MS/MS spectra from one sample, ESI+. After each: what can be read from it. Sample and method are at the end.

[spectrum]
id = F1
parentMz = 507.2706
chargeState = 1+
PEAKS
336.261 : 32
335.258 : 100 = C21H35O3+
155.011 : 5 = C3H8O5P+
149.133 : 4 = C11H17+
145.101 : 4 = C11H13+
135.117 : 8 = C10H15+
133.102 : 5 = C10H13+
121.101 : 9
119.086 : 5 = C9H11+
109.101 : 16 = C8H13+
107.086 : 10 = C8H11+
105.070 : 8 = C8H9+
98.984 : 7 = H4O4P+
95.086 : 25 = C7H11+
93.070 : 16 = C7H9+
91.054 : 6 = C7H7+
81.070 : 26 = C6H9+
79.054 : 11 = C6H7+
Assignment: Likely the lipid LPG 18:3 (C24H43O9P, [M+H]+). RT = 4.9 min

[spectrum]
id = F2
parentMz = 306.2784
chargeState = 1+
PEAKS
306.278 : 99 = precursor
289.180 : 47
275.201 : 32
163.076 : 73
149.098 : 19
145.101 : 28 = C11H13+
135.081 : 100 = C9H11O+
131.086 : 26 = C10H11+
125.096 : 24 = C8H13O+
119.086 : 28 = C9H11+
109.066 : 24
107.086 : 41 = C8H11+
105.070 : 26 = C8H9+
95.086 : 28 = C7H11+
93.070 : 41 = C7H9+
91.054 : 24 = C7H7+
81.070 : 33 = C6H9+
79.054 : 24 = C6H7+
Assignment: Composition C20H36NO+; not identified further. This scan alone may not settle the call. RT = 4.9 min

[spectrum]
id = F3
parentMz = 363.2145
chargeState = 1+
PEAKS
363.215 : 100 = precursor
347.264 : 1
347.225 : 1
345.201 : 2
344.192 : 2
266.149 : 2
265.141 : 10 = C13H22NaO4+ (C6H10O lost)
263.205 : 1
235.133 : 1 = C14H19O3+
226.163 : 1
223.131 : 5 = C11H20NaO3+
158.966 : 1
149.025 : 1
135.119 : 1
133.102 : 1 = C10H13+
123.082 : 1
121.102 : 1
90.978 : 2
Assignment: C19H32NaO5+; most likely C19H32O5 as [M+Na]+. No structure assigned. RT = 4.9 min

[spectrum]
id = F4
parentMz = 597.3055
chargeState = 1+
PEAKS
338.277 : 26
337.274 : 100 = C21H37O3+
263.237 : 11 = C18H31O+
155.011 : 27 = C3H8O5P+
135.117 : 9 = C10H15+
133.101 : 7 = C10H13+
123.117 : 6 = C9H15+
121.101 : 14
119.087 : 6
109.101 : 17 = C8H13+
107.086 : 11 = C8H11+
105.070 : 8 = C8H9+
98.984 : 15 = H4O4P+
95.086 : 26 = C7H11+
93.070 : 12 = C7H9+
83.086 : 8 = C6H11+
81.070 : 27 = C6H9+
79.055 : 7 = C6H7+
Assignment: A weak lead: LPI 18:2, C27H49O12P, [M+H]+. RT = 4.9 min

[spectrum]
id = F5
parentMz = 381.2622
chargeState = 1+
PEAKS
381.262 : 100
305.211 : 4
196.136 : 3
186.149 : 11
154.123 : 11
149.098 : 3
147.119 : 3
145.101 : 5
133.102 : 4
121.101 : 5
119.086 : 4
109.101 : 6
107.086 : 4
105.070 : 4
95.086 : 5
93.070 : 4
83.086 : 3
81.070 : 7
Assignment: Ion formula probably C20H38NaO5+. This ion alone may not settle the call. RT = 5.0 min

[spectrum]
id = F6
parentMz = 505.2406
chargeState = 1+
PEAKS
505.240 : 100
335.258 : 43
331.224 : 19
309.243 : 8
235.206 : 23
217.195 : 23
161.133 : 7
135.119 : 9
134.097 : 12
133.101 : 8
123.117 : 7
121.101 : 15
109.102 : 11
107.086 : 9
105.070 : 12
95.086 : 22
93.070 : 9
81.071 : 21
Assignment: Low-mass fragments fit 161.133 C12H17+, 134.097 C9H12N+, 133.101 C10H13+, 123.117 C9H15+, 107.086 C8H11+, 105.070 C8H9+, 95.086 C7H11+, 93.070 C7H9+, 81.071 C6H9+. Formula candidates: C22H37N2O11+ 0.16. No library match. RT = 5.0 min

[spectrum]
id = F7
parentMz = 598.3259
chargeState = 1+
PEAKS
338.277 : 18
337.274 : 68 = C21H37O3+
264.240 : 21
263.237 : 100 = C18H31O+
246.230 : 18
245.226 : 82 = C18H29+
175.148 : 16 = C13H19+
163.148 : 15 = C12H19+
161.133 : 19 = C12H17+
135.117 : 15 = C10H15+
133.101 : 16 = C10H13+
123.117 : 26 = C9H15+
121.101 : 26
109.101 : 35 = C8H13+
107.086 : 15 = C8H11+
95.086 : 50 = C7H11+
83.086 : 15 = C6H11+
81.070 : 44 = C6H9+
Assignment: A weak lead: SQMG 18:2, C27H48O11S, [M+NH4]+. RT = 5.0 min

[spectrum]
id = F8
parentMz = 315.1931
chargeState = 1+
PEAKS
315.193 : 100 = precursor
200.128 : 3
182.118 : 9
164.107 : 2
155.107 : 4 = C9H15O2+
150.063 : 5
149.060 : 45 = C9H9O2+
136.112 : 2
105.034 : 9 = C7H5O+
Assignment: Ion formula probably C18H28NaO3+. RT = 5.0 min.
Possible structures for C18H28O3 [M+Na]+ (probability): 2-nonoxyethyl benzoate, CCCCCCCCCOCCOC(=O)c1ccccc1: 50% | not listed: 50%

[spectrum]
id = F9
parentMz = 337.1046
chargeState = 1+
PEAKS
337.105 : 100 = precursor
289.179 : 3
147.117 : 2 = C11H15+
133.101 : 3 = C10H13+
123.117 : 2
121.101 : 3
119.086 : 2 = C9H11+
109.101 : 6 = C8H13+
107.086 : 3 = C8H11+
105.070 : 2 = C8H9+
97.101 : 3 = C7H13+
97.065 : 3 = C6H9O+
95.086 : 9 = C7H11+
93.070 : 3 = C7H9+
91.055 : 2 = C7H7+
83.086 : 4 = C6H11+
81.070 : 8 = C6H9+
79.054 : 2 = C6H7+
Assignment: C18H18NaO5+; most likely C18H18O5 as [M+Na]+. No structure assigned. RT = 5.0 min

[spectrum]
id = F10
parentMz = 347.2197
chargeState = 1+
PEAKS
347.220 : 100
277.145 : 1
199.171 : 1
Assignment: Ion formula probably C19H32NaO4+. This scan alone may not settle the call. RT = 5.0 min

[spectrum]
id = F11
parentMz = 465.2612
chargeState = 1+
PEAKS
448.254 : 5
447.251 : 16 = C22H40O7P+ (H2O lost)
335.258 : 4
312.261 : 25
311.258 : 100 = C19H35O3+
237.221 : 10 = C16H29O+
155.011 : 65 = C3H8O5P+
137.000 : 6 = C3H6O4P+
135.117 : 6 = C10H15+
121.101 : 8
111.117 : 6 = C8H15+
107.086 : 3
98.984 : 29 = H4O4P+
97.101 : 17 = C7H13+
95.086 : 7 = C7H11+
93.070 : 4
83.086 : 20 = C6H11+
81.070 : 8 = C6H9+
Assignment: Ion formula probably C22H42O8P+. Class: Glycerophospholipids. RT = 5.1 min

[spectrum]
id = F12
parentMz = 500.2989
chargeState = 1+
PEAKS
312.261 : 26
311.258 : 100 = C19H35O3+
111.117 : 5 = C8H15+
97.101 : 12 = C7H13+
83.086 : 12 = C6H11+
81.070 : 3
Assignment: C22H47NO9P+; most likely C22H43O9P as [M+NH4]+. No structure assigned. Class: Glycerophospholipids. RT = 5.1 min

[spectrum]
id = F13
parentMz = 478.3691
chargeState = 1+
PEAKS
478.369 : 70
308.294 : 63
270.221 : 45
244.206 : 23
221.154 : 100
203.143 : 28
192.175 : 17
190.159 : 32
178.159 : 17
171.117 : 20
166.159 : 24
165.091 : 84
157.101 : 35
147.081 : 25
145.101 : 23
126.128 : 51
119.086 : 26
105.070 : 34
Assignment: Formula candidates: C32H48NO2+ 0.76. Under C32H48NO2+: fragments: 308.294 C20H38NO+, 270.221 C19H28N+, 244.206 C17H26N+, 221.154 C14H21O2+, 203.143 C14H19O+, 192.175 C13H22N+, 190.159 C13H20N+, 178.159 C12H20N+, 171.117 C13H15+, 166.159 C11H20N+, 165.091 C10H13O2+, 157.101 C12H13+, 147.081 C10H11O+, 145.101 C11H13+, 126.128 C8H16N+, 119.086 C9H11+, 105.070 C8H9+. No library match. RT = 5.1 min

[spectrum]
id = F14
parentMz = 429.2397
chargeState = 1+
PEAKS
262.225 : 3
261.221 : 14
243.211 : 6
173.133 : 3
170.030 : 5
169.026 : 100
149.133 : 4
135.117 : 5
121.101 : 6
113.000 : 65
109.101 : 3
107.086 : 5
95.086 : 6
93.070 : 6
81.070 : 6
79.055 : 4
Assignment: Low-mass fragments fit 135.117 C10H15+, 107.086 C8H11+, 95.086 C7H11+, 93.070 C7H9+, 81.070 C6H9+. Formula candidates: C22H38O6P+ 0.45. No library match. RT = 5.1 min

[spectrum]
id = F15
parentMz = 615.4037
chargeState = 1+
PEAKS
615.405 : 100 = precursor
524.345 : 39
523.342 : 92 = C33H47O5+ (C7H8 lost)
221.157 : 94
181.125 : 45
171.117 : 50 = C13H15+
165.091 : 78 = C10H13O2+
163.112 : 37 = C11H15O+
157.101 : 44 = C12H13+
151.076 : 45 = C9H11O2+
145.101 : 53 = C11H13+
133.101 : 37 = C10H13+
123.080 : 37 = C8H11O+
121.101 : 43
119.086 : 60 = C9H11+
107.086 : 76 = C8H11+
105.070 : 38 = C8H9+
83.086 : 96 = C6H11+
Assignment: Ion formula probably C40H55O5+. RT = 5.1 min

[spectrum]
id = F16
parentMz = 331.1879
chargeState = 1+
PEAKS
331.188 : 100 = precursor
314.180 : 14
313.177 : 54 = C18H26NaO3+ (H2O lost)
312.291 : 8
294.279 : 7
282.284 : 12
240.273 : 8
207.124 : 6
149.060 : 8 = C9H9O2+
124.088 : 6
109.101 : 9 = C8H13+
97.102 : 6 = C7H13+
95.086 : 11 = C7H11+
91.054 : 15 = C7H7+
85.101 : 7 = C6H13+
83.086 : 8 = C6H11+
81.070 : 10 = C6H9+
75.064 : 19
Assignment: Ion formula probably C18H28NaO4+. This scan alone may not settle the call. RT = 5.1 min

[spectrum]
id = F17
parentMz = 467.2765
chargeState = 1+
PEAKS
449.266 : 13 = C22H42O7P+ (H2O lost)
335.258 : 7 = C21H35O3+
314.277 : 27
313.273 : 100 = C19H37O3+
312.262 : 7
239.237 : 4
156.014 : 3
155.011 : 55 = C3H8O5P+
137.000 : 5 = C3H6O4P+
134.982 : 17
123.117 : 4 = C9H15+
109.101 : 8 = C8H13+
98.984 : 16 = H4O4P+
97.101 : 5 = C7H13+
95.086 : 17 = C7H11+
85.101 : 9 = C6H13+
83.086 : 8 = C6H11+
81.070 : 12 = C6H9+
Assignment: Ion formula probably C22H44O8P+. Class: Glycerophospholipids. RT = 5.1 min

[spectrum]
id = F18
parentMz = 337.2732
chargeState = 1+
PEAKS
337.274 : 100 = precursor
263.237 : 9 = C18H31O+ (C3H6O2 lost)
147.117 : 8 = C11H15+
135.117 : 8 = C10H15+
133.101 : 11 = C10H13+
123.117 : 14 = C9H15+
121.101 : 14
119.086 : 9 = C9H11+
109.101 : 30 = C8H13+
107.086 : 14 = C8H11+
105.070 : 8 = C8H9+
97.101 : 16 = C7H13+
95.086 : 60 = C7H11+
93.070 : 18 = C7H9+
91.054 : 9 = C7H7+
83.086 : 23 = C6H11+
81.070 : 61 = C6H9+
79.054 : 13 = C6H7+
Assignment: A weak lead: MG 18:2, C21H38O4, [M+H-H2O]+. RT = 5.2 min

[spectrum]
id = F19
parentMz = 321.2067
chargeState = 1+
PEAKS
303.195 : 25 = C19H27O3+ (H2O lost)
289.180 : 75 = C18H25O3+ (CH4O lost)
280.191 : 70
271.170 : 30 = C18H23O2+ (CH6O2 lost)
261.189 : 34
161.096 : 24 = C11H13O+
135.081 : 26 = C9H11O+
133.101 : 26 = C10H13+
125.096 : 27 = C8H13O+
119.087 : 31
111.044 : 100 = C6H7O2+
109.065 : 26 = C7H9O+
107.086 : 30 = C8H11+
105.070 : 24 = C8H9+
95.086 : 33 = C7H11+
93.070 : 30 = C7H9+
83.049 : 51 = C5H7O+
81.070 : 35 = C6H9+
Assignment: A weak lead: FA 18:5;O2 methyl ester, C19H28O4, [M+H]+. RT = 5.2 min

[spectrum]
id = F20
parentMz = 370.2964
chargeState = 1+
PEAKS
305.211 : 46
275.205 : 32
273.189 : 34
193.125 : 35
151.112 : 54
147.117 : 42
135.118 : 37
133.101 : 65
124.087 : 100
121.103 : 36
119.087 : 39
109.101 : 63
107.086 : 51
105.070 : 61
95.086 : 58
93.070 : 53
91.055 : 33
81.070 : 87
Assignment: C21H40NO4+; most likely C21H36O4 as [M+NH4]+. No structure assigned. RT = 5.2 min

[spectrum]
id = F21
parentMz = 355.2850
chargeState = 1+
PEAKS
337.274 : 41 = C21H37O3+ (H2O lost)
263.239 : 55 = C18H31O+ (C3H8O3 lost)
262.222 : 26
245.226 : 57 = C18H29+
147.117 : 26 = C11H15+
135.117 : 29 = C10H15+
133.101 : 40 = C10H13+
123.117 : 35 = C9H15+
121.101 : 42
119.086 : 29 = C9H11+
109.101 : 64 = C8H13+
107.086 : 27 = C8H11+
105.070 : 25 = C8H9+
97.101 : 28 = C7H13+
95.086 : 100 = C7H11+
93.070 : 31 = C7H9+
83.086 : 29 = C6H11+
81.070 : 97 = C6H9+
Assignment: C21H39O4+; most likely C21H38O4 as [M+H]+. No structure assigned. RT = 5.2 min

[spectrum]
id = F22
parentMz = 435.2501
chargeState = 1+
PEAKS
338.277 : 29
337.274 : 100 = C21H37O3+ (H3PO4 lost)
263.237 : 31 = C18H31O+
245.226 : 16 = C18H29+
173.021 : 10 = C3H10O6P+
155.011 : 53 = C3H8O5P+
147.117 : 9 = C11H15+
133.101 : 10 = C10H13+
123.117 : 12 = C9H15+
121.101 : 13
109.101 : 26 = C8H13+
107.086 : 11 = C8H11+
98.984 : 38 = H4O4P+
97.101 : 10 = C7H13+
95.086 : 41 = C7H11+
93.070 : 14 = C7H9+
83.086 : 14 = C6H11+
81.070 : 39 = C6H9+
Assignment: A weak lead: LPA 18:2, C21H39O7P, [M+H]+. RT = 5.2 min

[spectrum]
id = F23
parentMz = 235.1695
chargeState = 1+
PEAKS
235.169 : 100 = precursor
180.110 : 3
179.107 : 22 = C11H15O2+ (C4H8 lost)
177.057 : 2
135.119 : 3
133.101 : 7 = C10H13+
123.118 : 2
121.101 : 4
119.086 : 3 = C9H11+
109.101 : 7 = C8H13+
107.086 : 5 = C8H11+
105.070 : 3 = C8H9+
95.086 : 11 = C7H11+
95.049 : 3 = C6H7O+
93.070 : 6 = C7H9+
91.054 : 4 = C7H7+
81.070 : 11 = C6H9+
79.054 : 3 = C6H7+
Assignment: C15H23O2+; most likely C15H22O2 as [M+H]+. No structure assigned. RT = 5.2 min.
Possible structures for C15H22O2 [M+H]+ (probability): 3,5-Ditert-butyl-4-hydroxybenzaldehyde, CC(C)(C)c1cc(C=O)cc(C(C)(C)C)c1O: 27% | 3,5-Di-tert-butylsalicylaldehyde, CC(C)(C)c1cc(C=O)c(O)c(C(C)(C)C)c1: 4% | not listed: 69%

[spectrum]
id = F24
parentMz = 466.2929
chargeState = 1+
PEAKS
338.277 : 30
337.274 : 100 = C21H37O3+
263.237 : 4 = C18H31O+
187.037 : 3
169.026 : 26 = C4H10O5P+
133.101 : 4
123.117 : 5 = C9H15+
121.101 : 4
119.086 : 3
113.000 : 16 = CH6O4P+
109.101 : 9 = C8H13+
107.086 : 4 = C8H11+
97.101 : 5 = C7H13+
95.086 : 17 = C7H11+
93.070 : 5 = C7H9+
83.086 : 8 = C6H11+
81.070 : 17 = C6H9+
79.054 : 3
Assignment: Tentatively CCCCCC=CCC=CCCCCCCCC(=O)OCC(O)COP(=O)(O)OC or a related isomer (C22H41O7P, [M+NH4]+). Class: Glycerophospholipids. RT = 5.3 min.
Possible structures for C22H41O7P [M+NH4]+ (probability): CCCCCC=CCC=CCCCCCCCC(=O)OCC(O)COP(=O)(O)OC: 52% | CCCCCC=CCC=CCCCCCCCC(=O)OC(CO)COP(=O)(O)OC (in silico): 4% | not listed: 44%

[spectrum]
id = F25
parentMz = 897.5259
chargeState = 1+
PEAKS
338.277 : 25
337.274 : 100 = C21H37O3+
263.237 : 4 = C18H31O+
169.026 : 26 = C4H10O5P+
133.101 : 4
123.117 : 5 = C9H15+
121.101 : 4
113.000 : 16 = CH6O4P+
109.101 : 9 = C8H13+
107.086 : 4 = C8H11+
97.101 : 5 = C7H13+
95.086 : 16 = C7H11+
93.070 : 5 = C7H9+
83.086 : 7 = C6H11+
81.070 : 17 = C6H9+
79.054 : 4
Assignment: C44H83O14P2+; most likely C22H41O7P as [2M+H]+. No structure assigned. This ion alone may not settle the call. RT = 5.3 min

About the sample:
Species: Zea mays
Mass spectrometer: Q-Exactive
Preparation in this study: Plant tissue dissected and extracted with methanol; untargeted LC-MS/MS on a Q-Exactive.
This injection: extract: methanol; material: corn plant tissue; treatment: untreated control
Data set: Corn-Bacillus Interaction V
Repository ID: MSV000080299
